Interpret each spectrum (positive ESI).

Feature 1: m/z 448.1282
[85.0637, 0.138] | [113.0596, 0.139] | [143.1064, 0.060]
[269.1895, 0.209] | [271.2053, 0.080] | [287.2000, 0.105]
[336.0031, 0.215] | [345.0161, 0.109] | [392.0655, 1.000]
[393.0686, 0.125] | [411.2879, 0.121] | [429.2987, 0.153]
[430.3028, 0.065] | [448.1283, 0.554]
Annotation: Reads as metal adduct ion. Estimated probability 0.50. Observed at 6.2 min.

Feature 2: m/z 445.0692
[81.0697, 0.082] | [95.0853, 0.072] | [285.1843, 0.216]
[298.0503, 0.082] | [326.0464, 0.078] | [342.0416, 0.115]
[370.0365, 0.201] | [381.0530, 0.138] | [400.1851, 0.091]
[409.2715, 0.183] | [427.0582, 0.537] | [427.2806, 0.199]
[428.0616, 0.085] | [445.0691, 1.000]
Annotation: Ion formula probably C20H17N2O8S+. Estimated probability 0.81. Observed at 6.2 min.
Peak assignments: m/z 445.0691 precursor | m/z 427.0582 C20H15N2O7S+ (H2O lost) | m/z 381.0530 C19H13N2O5S+ (CH2O2 + H2O lost) | m/z 370.0365 C18H12NO6S+ (C2H5NO2 lost) | m/z 342.0416 C17H12NO5S+ (C3H5NO3 lost) | m/z 81.0697 C6H9+

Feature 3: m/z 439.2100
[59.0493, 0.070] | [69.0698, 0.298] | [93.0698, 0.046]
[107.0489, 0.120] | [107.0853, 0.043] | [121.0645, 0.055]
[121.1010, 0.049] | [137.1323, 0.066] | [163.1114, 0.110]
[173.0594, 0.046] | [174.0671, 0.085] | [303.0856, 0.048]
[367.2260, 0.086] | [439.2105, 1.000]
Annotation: Likely formula C26H30O6 ([M+H]+, ion C26H31O6+). Estimated probability 0.89. Observed at 6.2 min.
Peak assignments: m/z 439.2105 precursor | m/z 367.2260 C24H31O3+ (C2O3 lost) | m/z 303.0856 C16H15O6+ (C10H16 lost) | m/z 174.0671 C11H10O2+• | m/z 173.0594 C11H9O2+ | m/z 163.1114 C11H15O+ | m/z 137.1323 C10H17+ | m/z 121.1010 C9H13+ | m/z 121.0645 C8H9O+ | m/z 107.0853 C8H11+ | m/z 107.0489 C7H7O+ | m/z 93.0698 C7H9+ | m/z 69.0698 C5H9+ | m/z 59.0493 C3H7O+
Candidates for C26H30O6 [M+H]+, with the chance of each: 0.10 CCC(C)C=CC=CC=CC(=O)C=C(O)C1=C2CC3=C(COC(C)C3)C(=O)C2(C)OC1=O (in silico) | 0.90 something else

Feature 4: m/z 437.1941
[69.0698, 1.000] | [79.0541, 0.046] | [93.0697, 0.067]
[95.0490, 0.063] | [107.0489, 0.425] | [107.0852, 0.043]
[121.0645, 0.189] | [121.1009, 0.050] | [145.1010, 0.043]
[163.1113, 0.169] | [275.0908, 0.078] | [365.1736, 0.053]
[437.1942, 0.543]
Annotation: Ion formula probably C26H29O6+. Estimated probability 0.56. Observed at 6.3 min.
Peak assignments: m/z 437.1942 precursor | m/z 365.1736 C23H25O4+ (C3H4O2 lost) | m/z 275.0908 C15H15O5+ (C11H14O lost) | m/z 163.1113 C11H15O+ | m/z 145.1010 C11H13+ | m/z 121.1009 C9H13+ | m/z 121.0645 C8H9O+ | m/z 107.0852 C8H11+ | m/z 107.0489 C7H7O+ | m/z 95.0490 C6H7O+ | m/z 93.0697 C7H9+ | m/z 79.0541 C6H7+ | m/z 69.0698 C5H9+

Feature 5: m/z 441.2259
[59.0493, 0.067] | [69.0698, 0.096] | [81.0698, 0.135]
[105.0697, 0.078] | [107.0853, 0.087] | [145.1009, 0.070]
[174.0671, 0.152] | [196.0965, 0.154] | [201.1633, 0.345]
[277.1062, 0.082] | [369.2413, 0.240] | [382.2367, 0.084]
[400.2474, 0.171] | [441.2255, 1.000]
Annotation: Likely formula C26H32O6 ([M+H]+, ion C26H33O6+). This scan alone may not settle the call. Estimated probability 0.70. Observed at 6.3 min.
Peak assignments: m/z 441.2255 precursor | m/z 369.2413 C24H33O3+ (C2O3 lost) | m/z 277.1062 C15H17O5+ (C11H16O lost) | m/z 201.1633 C15H21+ | m/z 174.0671 C11H10O2+• | m/z 145.1009 C11H13+ | m/z 107.0853 C8H11+ | m/z 105.0697 C8H9+ | m/z 81.0698 C6H9+ | m/z 69.0698 C5H9+ | m/z 59.0493 C3H7O+

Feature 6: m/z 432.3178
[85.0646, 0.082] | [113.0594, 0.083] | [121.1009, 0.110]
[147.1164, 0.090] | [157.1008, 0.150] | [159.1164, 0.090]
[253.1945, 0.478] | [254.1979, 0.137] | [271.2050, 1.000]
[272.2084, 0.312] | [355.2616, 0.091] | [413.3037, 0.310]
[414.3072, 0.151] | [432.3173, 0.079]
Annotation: Likely formula C27H42O4 ([M+H]+, ion C27H43O4+). Class: Steroids and steroid derivatives. The selected precursor is its M+1 isotope peak. Estimated probability 0.84. Observed at 6.3 min.

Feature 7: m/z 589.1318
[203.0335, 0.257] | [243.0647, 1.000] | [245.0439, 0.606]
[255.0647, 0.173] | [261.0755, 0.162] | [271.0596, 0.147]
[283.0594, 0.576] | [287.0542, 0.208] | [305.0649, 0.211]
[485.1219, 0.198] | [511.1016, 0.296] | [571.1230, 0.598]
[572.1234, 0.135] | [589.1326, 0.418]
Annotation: Unknown. Observed at 6.3 min.

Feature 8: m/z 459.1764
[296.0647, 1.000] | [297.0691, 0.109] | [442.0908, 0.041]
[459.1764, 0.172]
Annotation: Likely formula C26H28O6 ([M+Na]+, ion C26H28NaO6+). Estimated probability 0.85. Observed at 6.3 min.
Peak assignments: m/z 459.1764 precursor | m/z 296.0647 C15H13NaO5+•

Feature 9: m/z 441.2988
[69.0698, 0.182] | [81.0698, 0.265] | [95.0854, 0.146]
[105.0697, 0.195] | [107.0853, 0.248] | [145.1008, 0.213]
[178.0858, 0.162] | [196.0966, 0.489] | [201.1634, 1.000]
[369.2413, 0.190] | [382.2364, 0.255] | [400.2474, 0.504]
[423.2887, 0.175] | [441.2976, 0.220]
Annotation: Composition C28H41O4+; not identified further. This scan alone may not settle the call. Estimated probability 0.97. Observed at 6.3 min.
Peak assignments: m/z 441.2976 precursor | m/z 423.2887 C28H39O3+ (H2O lost) | m/z 369.2413 C24H33O3+ (C4H8O lost) | m/z 201.1634 C15H21+ | m/z 145.1008 C11H13+ | m/z 107.0853 C8H11+ | m/z 105.0697 C8H9+ | m/z 95.0854 C7H11+ | m/z 81.0698 C6H9+ | m/z 69.0698 C5H9+

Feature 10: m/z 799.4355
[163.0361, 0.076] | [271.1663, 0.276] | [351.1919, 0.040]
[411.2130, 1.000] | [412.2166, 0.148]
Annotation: Ion formula probably C46H64NaO10+. This ion alone may not settle the call. Estimated probability 0.68. Observed at 6.3 min.
Peak assignments: m/z 411.2130 C23H32NaO5+ | m/z 351.1919 C21H28NaO3+ | m/z 271.1663 C16H24NaO2+ | m/z 163.0361 C7H8NaO3+

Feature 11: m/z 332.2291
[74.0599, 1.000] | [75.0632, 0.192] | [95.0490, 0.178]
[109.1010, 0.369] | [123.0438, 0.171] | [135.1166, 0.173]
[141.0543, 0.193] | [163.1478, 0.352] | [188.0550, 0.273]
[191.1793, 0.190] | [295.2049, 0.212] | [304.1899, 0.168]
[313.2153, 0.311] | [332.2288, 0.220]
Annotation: Composition C21H31O3+; not identified further. The selected precursor is its M+1 isotope peak. Estimated probability 0.95. Observed at 6.4 min.

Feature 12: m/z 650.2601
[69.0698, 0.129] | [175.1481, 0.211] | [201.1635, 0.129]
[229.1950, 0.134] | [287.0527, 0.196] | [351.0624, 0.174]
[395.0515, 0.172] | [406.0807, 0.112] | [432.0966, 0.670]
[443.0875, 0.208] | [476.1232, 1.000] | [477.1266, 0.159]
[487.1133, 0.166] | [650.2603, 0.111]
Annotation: Fragments with one fitting formula: 69.0698 C5H9+. Observed at 6.4 min.

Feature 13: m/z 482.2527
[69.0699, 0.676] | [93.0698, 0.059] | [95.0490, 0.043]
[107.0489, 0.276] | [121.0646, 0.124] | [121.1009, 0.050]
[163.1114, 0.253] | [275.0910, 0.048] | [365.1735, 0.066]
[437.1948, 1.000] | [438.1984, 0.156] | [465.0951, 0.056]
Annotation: Ion formula probably C28H36NO6+. Estimated probability 0.63. Observed at 6.4 min.
Peak assignments: m/z 437.1948 C26H29O6+ (C2H7N lost) | m/z 365.1735 C23H25O4+ (C5H11NO2 lost) | m/z 275.0910 C15H15O5+ | m/z 163.1114 C11H15O+ | m/z 121.1009 C9H13+ | m/z 121.0646 C8H9O+ | m/z 107.0489 C7H7O+ | m/z 95.0490 C6H7O+ | m/z 93.0698 C7H9+ | m/z 69.0699 C5H9+

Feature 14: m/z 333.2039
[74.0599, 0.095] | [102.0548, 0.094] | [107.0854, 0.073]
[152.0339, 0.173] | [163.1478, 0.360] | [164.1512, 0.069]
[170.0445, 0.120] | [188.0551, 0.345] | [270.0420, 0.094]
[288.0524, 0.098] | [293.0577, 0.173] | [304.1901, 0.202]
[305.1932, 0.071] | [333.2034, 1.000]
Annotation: Ion formula probably C18H30NaO4+. This scan alone may not settle the call. Observed at 6.4 min.

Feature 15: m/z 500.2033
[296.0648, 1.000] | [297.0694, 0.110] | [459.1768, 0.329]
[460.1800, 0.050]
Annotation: Likely formula C28H31NO6 ([M+Na]+, ion C28H31NNaO6+). Class: Benzene and substituted derivatives. This ion alone may not settle the call. Estimated probability 0.85. Observed at 6.4 min.
Peak assignments: m/z 459.1768 C26H28NaO6+ (C2H3N lost) | m/z 296.0648 C15H13NaO5+•

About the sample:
Species: Alternaria
MS platform: Q Exactive
Extract: ethyl acetate
Material: fungal culture extract
Time: 3 weeks
Method: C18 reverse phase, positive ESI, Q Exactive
Dataset: Chemical and Genetic Fungal Diversity
